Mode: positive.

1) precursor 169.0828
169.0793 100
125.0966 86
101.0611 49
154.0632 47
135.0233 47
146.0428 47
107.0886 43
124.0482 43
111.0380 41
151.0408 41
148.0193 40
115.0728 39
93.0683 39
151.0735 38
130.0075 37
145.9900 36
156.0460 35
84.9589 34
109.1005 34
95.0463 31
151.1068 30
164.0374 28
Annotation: No confident formula. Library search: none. RT = 3.3 min

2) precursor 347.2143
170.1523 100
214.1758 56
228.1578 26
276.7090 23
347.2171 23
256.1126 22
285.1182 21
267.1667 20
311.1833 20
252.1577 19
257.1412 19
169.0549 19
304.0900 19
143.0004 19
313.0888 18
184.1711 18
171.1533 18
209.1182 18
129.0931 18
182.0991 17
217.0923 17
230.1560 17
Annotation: Ion formula probably C16H31N2O6+. This scan alone may not settle the call. RT = 3.3 min

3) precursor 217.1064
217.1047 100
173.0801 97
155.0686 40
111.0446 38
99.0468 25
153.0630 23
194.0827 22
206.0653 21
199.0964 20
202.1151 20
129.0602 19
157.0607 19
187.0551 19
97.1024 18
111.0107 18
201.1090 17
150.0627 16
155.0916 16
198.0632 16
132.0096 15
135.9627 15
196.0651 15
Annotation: Ion formula probably C10H17O5+. Some main peaks are unassigned, so the spectrum may be mixed. RT = 3.5 min

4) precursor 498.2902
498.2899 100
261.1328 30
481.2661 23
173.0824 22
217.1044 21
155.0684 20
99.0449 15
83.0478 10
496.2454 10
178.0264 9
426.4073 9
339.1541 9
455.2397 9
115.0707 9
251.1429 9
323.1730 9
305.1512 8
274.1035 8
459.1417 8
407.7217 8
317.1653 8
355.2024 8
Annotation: Losses from the precursor: NH3 to 481.2661. Low-mass fragments fit 99.0449 C5H7O2+. No confident formula. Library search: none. RT = 3.7 min

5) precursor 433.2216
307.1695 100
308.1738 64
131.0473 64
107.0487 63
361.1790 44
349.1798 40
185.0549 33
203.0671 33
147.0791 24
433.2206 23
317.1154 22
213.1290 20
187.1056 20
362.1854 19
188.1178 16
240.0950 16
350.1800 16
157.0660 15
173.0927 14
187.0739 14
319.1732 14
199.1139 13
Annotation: Likely formula C24H32O7 ([M+H]+, ion C24H33O7+). RT = 3.7 min

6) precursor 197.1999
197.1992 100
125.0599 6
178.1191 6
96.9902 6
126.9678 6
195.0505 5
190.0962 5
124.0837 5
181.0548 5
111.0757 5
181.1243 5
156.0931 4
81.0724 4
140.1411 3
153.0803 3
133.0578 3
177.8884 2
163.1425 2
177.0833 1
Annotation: No confident formula. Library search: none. RT = 3.9 min

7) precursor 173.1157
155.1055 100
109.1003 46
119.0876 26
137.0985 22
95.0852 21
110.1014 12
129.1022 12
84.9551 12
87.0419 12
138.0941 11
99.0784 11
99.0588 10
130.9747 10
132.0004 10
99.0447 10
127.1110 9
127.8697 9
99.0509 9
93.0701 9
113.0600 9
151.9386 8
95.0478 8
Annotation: Losses from the precursor: H2O to 155.1055, CH2O2 + H2O to 109.1003. Candidate ion formulas, none certain: C9H17O3+ 0.85. Top candidate: [M+H]+ of C9H16O3. Assuming C9H17O3+: peaks explained: 155.1055 C9H15O2+, 127.1110 C8H15O+, 113.0600 C6H9O2+, 109.1003 C8H13+, 99.0447 C5H7O2+, 95.0852 C7H11+, 95.0478 C6H7O+, 93.0701 C7H9+. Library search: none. RT = 3.9 min

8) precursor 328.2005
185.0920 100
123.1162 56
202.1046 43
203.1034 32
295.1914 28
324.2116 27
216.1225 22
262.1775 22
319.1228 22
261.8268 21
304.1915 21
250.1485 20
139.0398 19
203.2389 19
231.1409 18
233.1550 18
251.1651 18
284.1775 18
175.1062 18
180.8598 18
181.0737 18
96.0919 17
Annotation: Low-mass fragments fit 123.1162 C9H15+. No confident formula. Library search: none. RT = 4.0 min

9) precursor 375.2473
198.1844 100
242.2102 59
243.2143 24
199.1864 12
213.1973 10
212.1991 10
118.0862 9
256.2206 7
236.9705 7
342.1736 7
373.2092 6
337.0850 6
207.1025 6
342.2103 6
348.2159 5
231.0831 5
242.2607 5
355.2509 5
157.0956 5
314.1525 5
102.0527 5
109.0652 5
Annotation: Ion formula probably C18H35N2O6+. RT = 4.0 min.
Possible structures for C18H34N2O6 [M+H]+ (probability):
CCCCCCCCCC(=O)NCCN(CCOCC(=O)O)CC(=O)O (0.38)
CCCCCCCCCC(=O)NCC[N+](CC[O-])(CC(=O)O)CC(=O)O (0.06)
CCCCCCCCCC(=O)NCC[N+](CCO)(CC(=O)[O-])CC(=O)O (0.04)
not listed (0.52)
Peak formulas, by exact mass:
242.2102 C14H28NO2+
212.1991 C13H26NO+
198.1844 C12H24NO+
157.0956 C7H13N2O2+
118.0862 C5H12NO2+
109.0652 C7H9O+

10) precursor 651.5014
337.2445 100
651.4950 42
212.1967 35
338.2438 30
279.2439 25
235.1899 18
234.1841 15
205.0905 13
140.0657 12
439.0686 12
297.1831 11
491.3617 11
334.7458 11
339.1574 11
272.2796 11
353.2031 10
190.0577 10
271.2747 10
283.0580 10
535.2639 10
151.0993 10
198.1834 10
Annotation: Ion formula probably C34H68N4NaO6+. Another ion of the same compound would help confirm this. RT = 4.2 min.
Peak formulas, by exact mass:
651.4950 C34H68N4NaO6+ precursor
353.2031 C16H30N2NaO5+
279.2439 C17H31N2O+
271.2747 C16H35N2O+
234.1841 C15H24NO+
205.0905 C4H14N4NaO4+

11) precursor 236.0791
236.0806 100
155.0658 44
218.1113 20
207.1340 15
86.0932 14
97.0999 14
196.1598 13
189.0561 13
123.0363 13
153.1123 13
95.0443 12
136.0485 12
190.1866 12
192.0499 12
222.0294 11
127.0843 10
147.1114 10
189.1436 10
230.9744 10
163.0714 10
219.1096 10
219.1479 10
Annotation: Low-mass fragments fit 147.1114 C6H15N2O2+. No confident formula. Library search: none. RT = 4.3 min

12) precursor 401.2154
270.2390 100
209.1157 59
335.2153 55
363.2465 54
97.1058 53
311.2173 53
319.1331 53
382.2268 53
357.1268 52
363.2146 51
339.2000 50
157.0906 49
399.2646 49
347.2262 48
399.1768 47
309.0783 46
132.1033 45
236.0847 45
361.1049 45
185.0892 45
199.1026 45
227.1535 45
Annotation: Ion formula probably C20H33O8+. Another ion of the same compound would help confirm this. Some main peaks are unassigned, so the spectrum may be mixed. RT = 4.3 min

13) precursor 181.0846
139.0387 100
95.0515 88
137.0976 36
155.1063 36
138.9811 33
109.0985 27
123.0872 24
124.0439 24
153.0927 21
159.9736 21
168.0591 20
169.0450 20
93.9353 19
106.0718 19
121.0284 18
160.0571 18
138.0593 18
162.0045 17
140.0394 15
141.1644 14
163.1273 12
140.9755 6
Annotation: Likely formula C10H12O3 ([M+H]+, ion C10H13O3+). Some main peaks are unassigned, so the spectrum may be mixed. RT = 4.4 min

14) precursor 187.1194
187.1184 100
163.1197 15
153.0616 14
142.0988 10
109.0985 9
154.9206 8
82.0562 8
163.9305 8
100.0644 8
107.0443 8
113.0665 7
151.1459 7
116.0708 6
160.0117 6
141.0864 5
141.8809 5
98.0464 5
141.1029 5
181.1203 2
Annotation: Losses from the precursor: CH3NO to 142.0988. Low-mass fragments fit 141.1029 C7H13N2O+, 116.0708 C5H10NO2+. No confident formula. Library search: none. RT = 4.4 min

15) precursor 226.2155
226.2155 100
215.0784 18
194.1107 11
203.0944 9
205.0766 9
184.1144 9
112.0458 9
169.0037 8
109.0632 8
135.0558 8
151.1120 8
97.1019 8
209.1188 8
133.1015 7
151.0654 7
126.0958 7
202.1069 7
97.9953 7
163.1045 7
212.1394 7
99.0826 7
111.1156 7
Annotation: Low-mass fragments fit 111.1156 C8H15+, 97.1019 C7H13+. No confident formula. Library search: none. RT = 4.7 min

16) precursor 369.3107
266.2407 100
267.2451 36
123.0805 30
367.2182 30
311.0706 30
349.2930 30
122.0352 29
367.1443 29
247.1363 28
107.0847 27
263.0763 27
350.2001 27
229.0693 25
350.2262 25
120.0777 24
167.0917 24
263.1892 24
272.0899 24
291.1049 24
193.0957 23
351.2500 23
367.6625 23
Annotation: Low-mass fragments fit 123.0805 C8H11O+, 107.0847 C8H11+. No confident formula. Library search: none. RT = 4.9 min

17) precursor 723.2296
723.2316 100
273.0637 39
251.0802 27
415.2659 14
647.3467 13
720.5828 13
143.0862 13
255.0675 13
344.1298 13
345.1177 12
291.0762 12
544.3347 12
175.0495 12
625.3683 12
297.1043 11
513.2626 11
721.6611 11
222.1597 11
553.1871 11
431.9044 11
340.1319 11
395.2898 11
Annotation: Low-mass fragments fit 143.0862 C11H11+. No confident formula. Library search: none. RT = 5.0 min

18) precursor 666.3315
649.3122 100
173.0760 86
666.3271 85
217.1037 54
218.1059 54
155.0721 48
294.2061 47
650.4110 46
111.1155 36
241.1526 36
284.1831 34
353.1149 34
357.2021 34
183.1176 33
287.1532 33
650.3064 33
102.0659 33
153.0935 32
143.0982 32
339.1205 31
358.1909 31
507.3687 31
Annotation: Ion formula probably C30H52NO15+. The call may need more than this one scan. RT = 5.0 min

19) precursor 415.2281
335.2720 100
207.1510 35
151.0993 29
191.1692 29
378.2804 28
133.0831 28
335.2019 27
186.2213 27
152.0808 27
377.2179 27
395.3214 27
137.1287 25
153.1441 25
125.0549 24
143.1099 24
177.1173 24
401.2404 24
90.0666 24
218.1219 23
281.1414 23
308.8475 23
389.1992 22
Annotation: Losses from the precursor: SO3 to 335.2720. Low-mass fragments fit 152.0808 C7H10N3O+. No confident formula. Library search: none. RT = 5.2 min

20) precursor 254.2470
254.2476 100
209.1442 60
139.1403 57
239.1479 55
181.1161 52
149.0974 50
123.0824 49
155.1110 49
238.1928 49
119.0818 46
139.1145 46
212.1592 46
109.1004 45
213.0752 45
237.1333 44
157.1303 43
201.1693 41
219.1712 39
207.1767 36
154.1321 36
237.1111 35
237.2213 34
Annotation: Ion formula probably C16H32NO+. Another ion of the same compound would help confirm this. Some main peaks are unassigned, so the spectrum may be mixed. RT = 5.2 min

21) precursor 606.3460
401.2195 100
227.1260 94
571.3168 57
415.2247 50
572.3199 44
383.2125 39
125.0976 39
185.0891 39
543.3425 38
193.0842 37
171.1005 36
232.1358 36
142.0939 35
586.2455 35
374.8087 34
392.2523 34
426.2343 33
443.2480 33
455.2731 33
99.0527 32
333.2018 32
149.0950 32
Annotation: Ion formula probably C29H52NO12+. Another ion of the same compound would help confirm this. RT = 5.2 min

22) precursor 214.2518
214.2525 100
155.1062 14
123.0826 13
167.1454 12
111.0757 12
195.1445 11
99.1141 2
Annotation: Ion formula probably C14H32N+. RT = 5.3 min

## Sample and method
Sample origin: Homo sapiens
Acquired on: maXis
Sample metadata: material: skin swab, ring finger; method: C18 reverse phase, ESI positive, maXis Impact HD; clinical group: healthy; extract: ethanol-water (1:1)
Project: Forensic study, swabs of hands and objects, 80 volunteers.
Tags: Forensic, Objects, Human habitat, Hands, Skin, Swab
